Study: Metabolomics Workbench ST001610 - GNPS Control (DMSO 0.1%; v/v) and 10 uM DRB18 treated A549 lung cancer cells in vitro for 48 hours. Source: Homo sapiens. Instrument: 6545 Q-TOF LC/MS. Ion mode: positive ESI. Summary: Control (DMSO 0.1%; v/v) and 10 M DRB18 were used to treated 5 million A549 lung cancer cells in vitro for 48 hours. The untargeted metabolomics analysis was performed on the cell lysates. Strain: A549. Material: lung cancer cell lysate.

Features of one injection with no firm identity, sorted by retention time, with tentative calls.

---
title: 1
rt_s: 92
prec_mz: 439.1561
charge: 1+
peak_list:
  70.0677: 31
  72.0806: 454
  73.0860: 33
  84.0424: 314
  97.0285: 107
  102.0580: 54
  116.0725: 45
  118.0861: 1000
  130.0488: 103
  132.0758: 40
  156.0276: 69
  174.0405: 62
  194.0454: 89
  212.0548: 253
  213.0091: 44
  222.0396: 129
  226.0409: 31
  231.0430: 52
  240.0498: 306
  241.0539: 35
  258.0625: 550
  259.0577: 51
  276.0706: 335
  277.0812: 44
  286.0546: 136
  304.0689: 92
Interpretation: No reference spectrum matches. No confident formula. Fragments with one fitting formula: 118.0861 C5H12NO2+, 97.0285 C5H5O2+, 72.0806 C4H10N+.

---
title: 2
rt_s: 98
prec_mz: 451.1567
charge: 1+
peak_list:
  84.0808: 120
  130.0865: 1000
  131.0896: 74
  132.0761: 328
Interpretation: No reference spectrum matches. No confident formula. Fragments with one fitting formula: 130.0865 C6H12NO2+, 84.0808 C5H10N+.

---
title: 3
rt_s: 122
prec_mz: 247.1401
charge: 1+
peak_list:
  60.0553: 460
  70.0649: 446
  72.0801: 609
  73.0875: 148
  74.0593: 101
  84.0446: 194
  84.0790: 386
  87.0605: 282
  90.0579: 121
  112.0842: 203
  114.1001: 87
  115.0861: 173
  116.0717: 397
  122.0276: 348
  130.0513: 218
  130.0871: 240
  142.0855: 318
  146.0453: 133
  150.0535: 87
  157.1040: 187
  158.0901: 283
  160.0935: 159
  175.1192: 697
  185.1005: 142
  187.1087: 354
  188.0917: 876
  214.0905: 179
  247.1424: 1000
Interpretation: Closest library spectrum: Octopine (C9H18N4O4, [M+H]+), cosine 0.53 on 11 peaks; too weak to name it. Ranked ion formulas (unconfirmed): C9H19N4O4+ (score 0.22, explains 56%). Fragments with one fitting formula: 130.0871 C6H12NO2+, 115.0861 C5H11N2O+, 84.0446 C4H6NO+, 74.0593 C3H8NO+, 72.0801 C4H10N+, 70.0649 C4H8N+. Commonly read as 84.0446 (glutamate or glutamine fragment), 70.0649 (proline immonium), though other structures fit.
